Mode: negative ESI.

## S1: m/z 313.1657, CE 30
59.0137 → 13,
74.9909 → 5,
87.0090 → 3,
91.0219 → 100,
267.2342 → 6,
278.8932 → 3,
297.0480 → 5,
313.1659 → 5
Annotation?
Best ion formula, uncertain: C16H25O6-. This scan alone may not settle the call. Some main peaks are unassigned, so the spectrum may be mixed. The spectrum may be mixed. tR 277 s.

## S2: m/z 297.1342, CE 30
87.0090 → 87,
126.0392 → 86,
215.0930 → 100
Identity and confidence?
Best ion formula, uncertain: C15H21O6-. The spectrum may be mixed. tR 277 s.
Peak assignments: 87.0090 = C3H3O3-; 215.0930 = C10H15O5- (C5H6O lost)

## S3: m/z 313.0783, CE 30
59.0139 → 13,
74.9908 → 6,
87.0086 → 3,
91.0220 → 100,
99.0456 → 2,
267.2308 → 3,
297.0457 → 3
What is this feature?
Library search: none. Formula candidates: C11H21O6S2-, score 0.89. The first would be C11H22O6S2 as [M-H]-. Under C11H21O6S2-: fragments: 91.0220 C3H7OS-, 74.9908 C2H3OS-, 59.0139 C2H3O2-. tR 278 s.

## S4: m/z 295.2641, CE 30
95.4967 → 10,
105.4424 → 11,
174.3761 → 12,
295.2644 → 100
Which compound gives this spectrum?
Best ion formula, uncertain: C19H35O2-. Another ion of the same compound would help confirm this. The spectrum may be mixed. tR 277 s.

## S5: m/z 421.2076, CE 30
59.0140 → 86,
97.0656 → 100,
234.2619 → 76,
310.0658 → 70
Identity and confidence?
Best ion formula, uncertain: C19H33O10-. tR 277 s.
Peak assignments: 59.0140 = C2H3O2-; 97.0656 = C6H9O-

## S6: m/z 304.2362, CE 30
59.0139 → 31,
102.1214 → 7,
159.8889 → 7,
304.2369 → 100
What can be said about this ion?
Composition C20H31O2-; not identified further. The selected precursor is its M+1 isotope peak. tR 277 s.

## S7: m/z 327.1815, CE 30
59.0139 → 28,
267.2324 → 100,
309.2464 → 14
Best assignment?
Best ion formula, uncertain: C17H27O6-. This scan alone may not settle the call. Some main peaks are unassigned, so the spectrum may be mixed. The spectrum may be mixed. tR 277 s.

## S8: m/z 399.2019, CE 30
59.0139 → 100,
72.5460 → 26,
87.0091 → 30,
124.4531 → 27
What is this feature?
Composition C20H31O8-; not identified further. The spectrum may be mixed. tR 277 s.
Peak assignments: 59.0139 = C2H3O2-; 87.0091 = C3H3O3-

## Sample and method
Species: Caenorhabditis elegans
Instrument: Thermo Orbitrap ID-X Tribrid
Study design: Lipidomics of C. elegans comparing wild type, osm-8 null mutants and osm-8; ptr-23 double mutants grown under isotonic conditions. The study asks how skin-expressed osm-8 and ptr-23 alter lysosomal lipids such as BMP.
Time: day 1 adult
Material: whole worms (day 1 adults)
Medium: NGM plates with OP50, 51 mM NaCl
Genotype: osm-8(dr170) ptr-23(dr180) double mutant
Method: negative mode lipidomics, C18
Study: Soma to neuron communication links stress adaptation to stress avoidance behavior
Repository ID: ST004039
